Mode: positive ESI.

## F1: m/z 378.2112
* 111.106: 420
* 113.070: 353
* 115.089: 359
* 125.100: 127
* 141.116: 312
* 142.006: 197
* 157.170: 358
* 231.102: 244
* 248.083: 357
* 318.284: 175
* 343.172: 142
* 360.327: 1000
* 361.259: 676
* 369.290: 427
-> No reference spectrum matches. No confident formula. Small ions: 157.170 C9H21N2+. It comes off at 985 s.

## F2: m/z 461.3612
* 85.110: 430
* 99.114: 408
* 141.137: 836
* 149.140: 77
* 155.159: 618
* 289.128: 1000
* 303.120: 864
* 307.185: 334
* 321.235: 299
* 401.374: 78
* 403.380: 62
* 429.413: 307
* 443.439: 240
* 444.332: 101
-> Composition C29H49O4+; not identified further. This scan alone may not settle the call. Some main peaks are unassigned, so the spectrum may be mixed. It comes off at 987 s.

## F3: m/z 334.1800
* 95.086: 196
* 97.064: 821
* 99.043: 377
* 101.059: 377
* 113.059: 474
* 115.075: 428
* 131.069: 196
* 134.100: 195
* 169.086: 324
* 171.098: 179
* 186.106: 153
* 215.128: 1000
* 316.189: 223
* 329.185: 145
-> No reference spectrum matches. No confident formula. Small ions: 113.059 C6H9O2+, 97.064 C6H9O+, 95.086 C7H11+. It comes off at 989 s.

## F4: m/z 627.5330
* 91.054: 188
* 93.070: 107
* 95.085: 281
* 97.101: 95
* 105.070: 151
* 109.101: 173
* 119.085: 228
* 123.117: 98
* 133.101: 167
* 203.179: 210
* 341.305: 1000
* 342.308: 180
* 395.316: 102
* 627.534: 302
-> Best ion formula, uncertain: C41H71O4+. It comes off at 1015 s.
Peaks: 91.054: C7H7+; 93.070: C7H9+; 95.085: C7H11+; 97.101: C7H13+; 105.070: C8H9+; 109.101: C8H13+; 119.085: C9H11+; 123.117: C9H15+; 133.101: C10H13+; 203.179: C15H23+; 341.305: C21H41O3+; 395.316: C24H43O4+; 627.534: precursor

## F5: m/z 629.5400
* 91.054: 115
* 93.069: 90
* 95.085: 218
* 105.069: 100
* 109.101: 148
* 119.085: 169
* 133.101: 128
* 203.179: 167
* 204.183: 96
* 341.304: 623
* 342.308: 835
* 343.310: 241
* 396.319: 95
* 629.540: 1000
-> Best ion formula, uncertain: C41H71O4+. The selected precursor is its M+2 isotope peak. Confidence 0.67. It comes off at 1021 s.

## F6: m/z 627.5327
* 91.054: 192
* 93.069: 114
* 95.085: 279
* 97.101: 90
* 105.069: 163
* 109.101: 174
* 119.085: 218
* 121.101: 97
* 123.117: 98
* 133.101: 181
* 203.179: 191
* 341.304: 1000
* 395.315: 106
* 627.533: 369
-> Best ion formula, uncertain: C41H71O4+. It comes off at 1023 s.
Peaks: 91.054: C7H7+; 93.069: C7H9+; 95.085: C7H11+; 97.101: C7H13+; 105.069: C8H9+; 109.101: C8H13+; 119.085: C9H11+; 121.101: C9H13+; 123.117: C9H15+; 133.101: C10H13+; 203.179: C15H23+; 341.304: C21H41O3+; 395.315: C24H43O4+; 627.533: precursor

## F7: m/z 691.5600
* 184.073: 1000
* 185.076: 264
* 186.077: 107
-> Likely inorganic or metal-containing ion. This scan alone may not settle the call. Confidence 0.65. It comes off at 1031 s.

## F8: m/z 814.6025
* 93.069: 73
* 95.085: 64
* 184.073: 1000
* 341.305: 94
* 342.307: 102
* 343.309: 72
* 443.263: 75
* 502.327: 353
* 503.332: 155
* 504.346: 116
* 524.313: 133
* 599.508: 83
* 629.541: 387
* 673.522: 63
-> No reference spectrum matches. No confident formula. Small ions: 95.085 C7H11+, 93.069 C7H9+. It comes off at 1062 s.

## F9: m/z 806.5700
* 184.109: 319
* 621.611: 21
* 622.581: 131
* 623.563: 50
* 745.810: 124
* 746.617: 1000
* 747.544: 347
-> Composition C46H81NO8P+; not identified further. This scan alone may not settle the call. Some main peaks are unassigned, so the spectrum may be mixed. It comes off at 1066 s.

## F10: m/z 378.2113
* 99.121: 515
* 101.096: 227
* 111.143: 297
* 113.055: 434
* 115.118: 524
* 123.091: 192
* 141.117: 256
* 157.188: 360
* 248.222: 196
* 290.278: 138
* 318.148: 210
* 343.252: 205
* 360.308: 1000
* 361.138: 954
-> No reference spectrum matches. No confident formula. Small ions: 123.091 C7H11N2+, 101.096 C6H13O+. It comes off at 1071 s.

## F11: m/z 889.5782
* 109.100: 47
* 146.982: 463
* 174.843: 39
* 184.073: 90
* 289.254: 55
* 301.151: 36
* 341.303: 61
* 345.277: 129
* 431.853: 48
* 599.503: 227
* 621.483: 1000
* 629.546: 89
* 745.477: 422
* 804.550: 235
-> Likely the lipid PI 38:3 (C47H85O13P, [M+H]+). This scan alone may not settle the call. Confidence 0.71. It comes off at 1071 s.
Peaks: 109.100: C8H13+; 341.303: C21H41O3+; 345.277: C23H37O2+; 599.503: C39H67O4+; 621.483: C34H70O7P+; 629.546: C41H73O4+; 804.550: C43H81O11P+•

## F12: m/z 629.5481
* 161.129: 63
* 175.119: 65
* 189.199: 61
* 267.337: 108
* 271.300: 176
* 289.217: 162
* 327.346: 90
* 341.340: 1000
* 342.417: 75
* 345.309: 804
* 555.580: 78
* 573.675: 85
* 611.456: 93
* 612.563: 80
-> Best ion formula, uncertain: C41H73O4+. It comes off at 1077 s.

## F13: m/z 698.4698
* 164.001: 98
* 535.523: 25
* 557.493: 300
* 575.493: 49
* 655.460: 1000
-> Composition C36H70NNaO8P+; not identified further. This scan alone may not settle the call. It comes off at 1089 s.

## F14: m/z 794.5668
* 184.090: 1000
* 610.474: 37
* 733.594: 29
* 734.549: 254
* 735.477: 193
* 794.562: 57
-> Best ion formula, uncertain: C45H81NO8P+. Some main peaks are unassigned, so the spectrum may be mixed. It comes off at 1090 s.

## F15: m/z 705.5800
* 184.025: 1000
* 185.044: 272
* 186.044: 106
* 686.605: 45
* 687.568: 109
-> Best ion formula, uncertain: C40H82O7P+. This scan alone may not settle the call. Some main peaks are unassigned, so the spectrum may be mixed. It comes off at 1094 s.

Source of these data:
Acquired on: LTQ Velos ETD
Method: LC-MS/MS lipidomics, positive mode
Run type: pooled QC
Data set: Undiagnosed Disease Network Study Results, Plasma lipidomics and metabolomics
